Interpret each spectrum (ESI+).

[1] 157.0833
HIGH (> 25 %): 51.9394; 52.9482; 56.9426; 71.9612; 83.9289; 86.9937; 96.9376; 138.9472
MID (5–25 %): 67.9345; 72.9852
Reads as inorganic or metal-containing ion. (p = 0.80).

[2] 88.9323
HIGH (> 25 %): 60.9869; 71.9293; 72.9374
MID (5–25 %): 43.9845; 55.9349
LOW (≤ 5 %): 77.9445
Reads as inorganic or metal-containing ion. (p = 0.80).

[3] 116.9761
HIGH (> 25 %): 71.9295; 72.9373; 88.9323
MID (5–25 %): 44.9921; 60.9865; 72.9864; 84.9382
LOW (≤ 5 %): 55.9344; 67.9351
Reads as inorganic or metal-containing ion. (p = 0.80).

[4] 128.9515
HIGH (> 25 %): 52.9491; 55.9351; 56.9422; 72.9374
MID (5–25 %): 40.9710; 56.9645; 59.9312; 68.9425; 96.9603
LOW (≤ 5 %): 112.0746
Reads as inorganic or metal-containing ion. (p = 0.80).

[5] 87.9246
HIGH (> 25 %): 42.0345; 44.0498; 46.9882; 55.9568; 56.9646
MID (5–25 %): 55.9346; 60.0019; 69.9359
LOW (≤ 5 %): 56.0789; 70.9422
Reads as inorganic or metal-containing ion. (p = 0.80).

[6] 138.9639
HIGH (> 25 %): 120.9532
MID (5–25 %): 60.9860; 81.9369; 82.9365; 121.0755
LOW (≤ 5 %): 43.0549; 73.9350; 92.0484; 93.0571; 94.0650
Reads as inorganic or metal-containing ion. (p = 0.80).

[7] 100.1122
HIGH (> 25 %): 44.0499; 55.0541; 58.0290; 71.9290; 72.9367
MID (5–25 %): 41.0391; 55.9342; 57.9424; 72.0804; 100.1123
Likely formula C6H13N ([M+H]+, ion C6H14N+). Some main peaks are unassigned, so the spectrum may be mixed.

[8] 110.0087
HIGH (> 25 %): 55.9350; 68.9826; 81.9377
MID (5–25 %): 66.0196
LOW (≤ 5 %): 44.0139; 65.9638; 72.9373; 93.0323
Reads as inorganic or metal-containing ion. (p = 0.80).

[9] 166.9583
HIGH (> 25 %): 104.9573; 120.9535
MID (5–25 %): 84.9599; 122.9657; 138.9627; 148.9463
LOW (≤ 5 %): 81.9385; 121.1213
Reads as inorganic or metal-containing ion. (p = 0.80).

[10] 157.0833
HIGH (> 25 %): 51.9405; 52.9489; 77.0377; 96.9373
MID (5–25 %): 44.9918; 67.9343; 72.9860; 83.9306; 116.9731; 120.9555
Reads as inorganic or metal-containing ion. (p = 0.80).

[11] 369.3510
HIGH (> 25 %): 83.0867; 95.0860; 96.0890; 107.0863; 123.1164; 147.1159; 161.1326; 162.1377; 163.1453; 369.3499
Composition C27H45+; not identified further.

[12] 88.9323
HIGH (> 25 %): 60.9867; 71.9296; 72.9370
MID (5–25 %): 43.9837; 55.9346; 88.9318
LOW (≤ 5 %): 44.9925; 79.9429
Reads as inorganic or metal-containing ion. (p = 0.80).

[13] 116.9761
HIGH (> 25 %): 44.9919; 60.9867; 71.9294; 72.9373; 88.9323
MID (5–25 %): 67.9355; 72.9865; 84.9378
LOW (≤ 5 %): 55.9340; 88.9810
Reads as inorganic or metal-containing ion. (p = 0.80).

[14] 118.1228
HIGH (> 25 %): 44.0499 [C2H6N+ (C4H10O lost)]; 45.0339 [C2H5O+ (C4H11N lost)]; 58.0654 [C3H8N+ (C3H8O lost)]; 59.0736; 72.0810 [C4H10N+ (C2H6O lost)]; 74.0963 [C4H12N+ (C2H4O lost)]; 100.1123 [C6H14N+ (H2O lost)]
MID (5–25 %): 71.9297; 72.9369; 118.1218 [C6H16NO+ precursor]
[M+H]+ of C6H15NO, probably N,N-Diethylethanolamine, CCN(CC)CCO. Likely class: Organonitrogen compounds. (p = 0.79).
Possible structures for C6H15NO [M+H]+ (probability): 0.79 N,N-Diethylethanolamine, CCN(CC)CCO; 0.21 none of these

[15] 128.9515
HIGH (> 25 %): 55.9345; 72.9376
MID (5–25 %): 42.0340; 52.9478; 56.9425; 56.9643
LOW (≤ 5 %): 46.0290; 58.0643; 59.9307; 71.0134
Reads as inorganic or metal-containing ion. (p = 0.80).

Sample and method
Species: Homo sapiens
Instrument: 6545 Q-TOF LC/MS
Study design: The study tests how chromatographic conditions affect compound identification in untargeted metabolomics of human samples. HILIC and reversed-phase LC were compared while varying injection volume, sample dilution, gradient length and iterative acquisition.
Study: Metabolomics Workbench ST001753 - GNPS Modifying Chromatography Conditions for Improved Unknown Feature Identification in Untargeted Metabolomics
